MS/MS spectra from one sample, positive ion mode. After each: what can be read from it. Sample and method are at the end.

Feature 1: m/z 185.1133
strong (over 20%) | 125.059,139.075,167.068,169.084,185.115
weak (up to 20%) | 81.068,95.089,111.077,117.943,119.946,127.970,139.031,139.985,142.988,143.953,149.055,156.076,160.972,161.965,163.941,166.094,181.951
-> Small ions: 156.076 C6H10N3O2+. No confident formula. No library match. Elutes at 74 s.

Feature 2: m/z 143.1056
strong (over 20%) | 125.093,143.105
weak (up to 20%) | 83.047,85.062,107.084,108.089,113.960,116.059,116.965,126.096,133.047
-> Tentative composition C8H15O2+. This scan alone may not settle the call. Elutes at 84 s.

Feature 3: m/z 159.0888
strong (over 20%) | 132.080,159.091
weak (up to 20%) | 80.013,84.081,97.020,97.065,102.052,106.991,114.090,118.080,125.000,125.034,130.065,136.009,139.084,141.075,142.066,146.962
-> Small ions: 97.065 C6H9O+, 84.081 C5H10N+. Possible markers: 84.081 (lysine or pipecolate immonium). No confident formula. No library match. Elutes at 85 s.

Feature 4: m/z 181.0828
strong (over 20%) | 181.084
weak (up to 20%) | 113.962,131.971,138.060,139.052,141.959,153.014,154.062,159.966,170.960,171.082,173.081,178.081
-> Tentative composition C8H14NaO3+. This ion alone may not settle the call. Elutes at 98 s.

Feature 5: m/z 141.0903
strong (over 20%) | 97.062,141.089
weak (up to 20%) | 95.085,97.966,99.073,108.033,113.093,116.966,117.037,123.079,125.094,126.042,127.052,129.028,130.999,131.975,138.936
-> Tentative composition C8H13O2+. This ion alone may not settle the call. Much of the strong signal is not assigned to this ion. Elutes at 102 s.

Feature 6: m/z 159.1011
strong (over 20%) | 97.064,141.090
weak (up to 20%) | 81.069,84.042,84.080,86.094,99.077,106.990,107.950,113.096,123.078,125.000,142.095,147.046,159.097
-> C8H15O3+; most likely C8H14O3 as [M+H]+. No structure assigned. This scan alone may not settle the call. Estimated probability 0.83. Elutes at 103 s.
Peaks: 81.069 C6H9+ (loss of C2H6O3); 97.064 C6H9O+ (loss of C2H6O2); 113.096 C7H13O+ (loss of CH2O2); 141.090 C8H13O2+ (loss of H2O)

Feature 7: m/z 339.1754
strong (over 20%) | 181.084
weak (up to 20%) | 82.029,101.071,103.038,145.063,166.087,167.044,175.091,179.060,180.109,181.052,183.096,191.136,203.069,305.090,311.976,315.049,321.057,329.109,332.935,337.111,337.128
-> Small ions: 103.038 C4H7O3+, 101.071 C4H9N2O+, 82.029 C4H4NO+. No confident formula. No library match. Elutes at 105 s.

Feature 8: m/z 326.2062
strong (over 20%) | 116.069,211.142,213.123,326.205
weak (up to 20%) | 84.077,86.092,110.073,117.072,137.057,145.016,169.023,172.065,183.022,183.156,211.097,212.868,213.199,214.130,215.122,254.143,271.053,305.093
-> C16H28N3O4+; most likely C16H27N3O4 as [M+H]+. No structure assigned. Estimated probability 0.80. Elutes at 106 s.
Peaks: 169.023 C6H5N2O4+; 211.097 C11H15O4+; 213.123 C10H17N2O3+; 326.205 precursor
Candidates for C16H27N3O4 [M+H]+, with the chance of each: Ile-Pro-Pro, CCC(C)C(N)C(=O)N1CCCC1C(=O)N1CCCC1C(=O)O 37%; Leu-Pro-Pro, CC(C)CC(N)C(=O)N1CCCC1C(=O)N1CCCC1C(=O)O 32%; not listed 31%

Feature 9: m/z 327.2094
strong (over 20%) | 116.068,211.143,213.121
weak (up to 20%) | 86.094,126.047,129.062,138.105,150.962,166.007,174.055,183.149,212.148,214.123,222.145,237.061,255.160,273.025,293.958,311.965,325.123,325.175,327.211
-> Tentative composition C16H28N3O4+. What was isolated is the M+1 isotope of that ion. Elutes at 107 s.

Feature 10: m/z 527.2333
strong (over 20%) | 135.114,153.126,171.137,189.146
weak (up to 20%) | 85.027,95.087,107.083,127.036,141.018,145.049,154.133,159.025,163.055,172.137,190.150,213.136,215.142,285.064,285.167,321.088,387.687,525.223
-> Small ions: 154.133 C8H16N3+, 85.027 C4H5O2+. No confident formula. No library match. Elutes at 115 s.

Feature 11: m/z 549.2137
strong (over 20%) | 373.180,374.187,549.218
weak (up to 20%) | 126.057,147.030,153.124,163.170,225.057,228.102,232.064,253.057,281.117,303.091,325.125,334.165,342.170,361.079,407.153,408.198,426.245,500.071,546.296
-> The ion is C22H38NaO14+. This ion alone may not settle the call. Elutes at 116 s.

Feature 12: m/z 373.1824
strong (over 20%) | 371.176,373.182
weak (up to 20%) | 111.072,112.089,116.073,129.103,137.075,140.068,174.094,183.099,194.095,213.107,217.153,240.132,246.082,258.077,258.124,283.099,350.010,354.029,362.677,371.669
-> Small ions: 129.103 C6H13N2O+. No confident formula. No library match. Elutes at 118 s.

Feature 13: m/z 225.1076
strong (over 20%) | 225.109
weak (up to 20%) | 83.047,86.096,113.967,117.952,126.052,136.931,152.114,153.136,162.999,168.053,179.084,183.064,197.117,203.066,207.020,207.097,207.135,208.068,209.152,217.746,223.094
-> Precursor loses H2O to 207.097. No confident formula. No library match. Elutes at 119 s.

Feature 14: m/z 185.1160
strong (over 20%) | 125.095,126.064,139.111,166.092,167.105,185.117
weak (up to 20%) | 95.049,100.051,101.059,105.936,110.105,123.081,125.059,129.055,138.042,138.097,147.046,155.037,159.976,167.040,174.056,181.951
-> Tentative composition C10H17O3+. Elutes at 122 s.

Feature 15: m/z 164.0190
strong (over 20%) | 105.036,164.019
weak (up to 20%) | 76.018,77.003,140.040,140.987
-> Tentative composition C5H10NOS2+. The call may need more than this one scan. Estimated probability 0.76. Elutes at 122 s.
Peaks: 105.036 C4H9OS+ (loss of CHNS); 164.019 precursor
Candidates for C5H9NOS2 [M+H]+, with the chance of each: Iberin, C[S+]([O-])CCCN=C=S 52%; not listed 48%

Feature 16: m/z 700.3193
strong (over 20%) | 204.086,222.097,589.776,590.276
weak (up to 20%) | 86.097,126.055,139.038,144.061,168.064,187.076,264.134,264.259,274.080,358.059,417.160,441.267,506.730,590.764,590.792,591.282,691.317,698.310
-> Tentative composition C33H50NO15+. Estimated probability 0.58. Elutes at 125 s.
Peaks: 86.097 C5H12N+; 126.055 C6H8NO2+; 139.038 C7H7O3+; 204.086 C8H14NO5+; 222.097 C8H16NO6+; 264.134 C15H20O4+•; 358.059 C10H16NO13+; 417.160 C15H29O13+; 441.267 C20H41O10+; 590.276 C27H44NO13+; 591.282 C31H43O11+

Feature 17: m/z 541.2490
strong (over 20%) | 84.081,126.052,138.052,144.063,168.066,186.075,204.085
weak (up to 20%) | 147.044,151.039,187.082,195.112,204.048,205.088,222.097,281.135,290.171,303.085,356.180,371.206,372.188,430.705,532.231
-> Small ions: 168.066 C8H10NO3+, 84.081 C5H10N+. Possible markers: 84.081 (lysine or pipecolate immonium). No confident formula. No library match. Elutes at 128 s.

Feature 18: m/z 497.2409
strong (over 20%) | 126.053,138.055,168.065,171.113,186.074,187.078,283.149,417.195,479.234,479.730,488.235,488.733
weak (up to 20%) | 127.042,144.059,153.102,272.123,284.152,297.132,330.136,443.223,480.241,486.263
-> Small ions: 138.055 C7H8NO2+. No confident formula. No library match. Elutes at 129 s.

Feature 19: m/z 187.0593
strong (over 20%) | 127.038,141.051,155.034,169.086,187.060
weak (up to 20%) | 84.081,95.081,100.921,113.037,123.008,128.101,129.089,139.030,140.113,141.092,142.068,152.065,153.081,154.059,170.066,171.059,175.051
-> C8H11O5+; most likely C8H10O5 as [M+H]+. No structure assigned. Estimated probability 0.72. Elutes at 129 s.
Peaks: 127.038 C6H7O3+ (loss of C2H4O2); 155.034 C7H7O4+ (loss of CH4O); 187.060 precursor

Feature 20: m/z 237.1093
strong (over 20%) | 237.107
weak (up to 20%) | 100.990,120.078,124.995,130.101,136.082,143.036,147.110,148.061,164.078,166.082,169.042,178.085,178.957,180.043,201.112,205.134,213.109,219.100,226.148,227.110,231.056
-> Tentative composition C11H18NaO4+. This ion alone may not settle the call. Elutes at 129 s.

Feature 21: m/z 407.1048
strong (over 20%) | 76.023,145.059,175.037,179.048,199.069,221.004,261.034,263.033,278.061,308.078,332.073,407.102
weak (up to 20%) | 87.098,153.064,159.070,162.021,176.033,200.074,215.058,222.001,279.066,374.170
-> Precursor loses C2H5NO2 to 332.073, C5H7NO3 to 278.061. No confident formula. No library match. Elutes at 132 s.

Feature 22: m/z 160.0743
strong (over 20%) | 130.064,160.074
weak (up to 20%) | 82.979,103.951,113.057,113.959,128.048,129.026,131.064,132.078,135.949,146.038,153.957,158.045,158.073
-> Precursor loses CO to 132.078, CH2O to 130.064, CH4O to 128.048. Small ions: 130.064 C9H8N+. Possible markers: 130.064 (indole methylene). No confident formula. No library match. Elutes at 132 s.

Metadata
Sample origin: Homo sapiens
Instrument: maXis
Study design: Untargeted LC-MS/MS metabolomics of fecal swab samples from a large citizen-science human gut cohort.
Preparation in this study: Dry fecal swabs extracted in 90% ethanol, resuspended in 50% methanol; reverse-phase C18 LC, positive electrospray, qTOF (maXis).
Material: feces
Extract: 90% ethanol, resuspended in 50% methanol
Data set: AmericanGut3K dataset
Tags: Fecal
Repository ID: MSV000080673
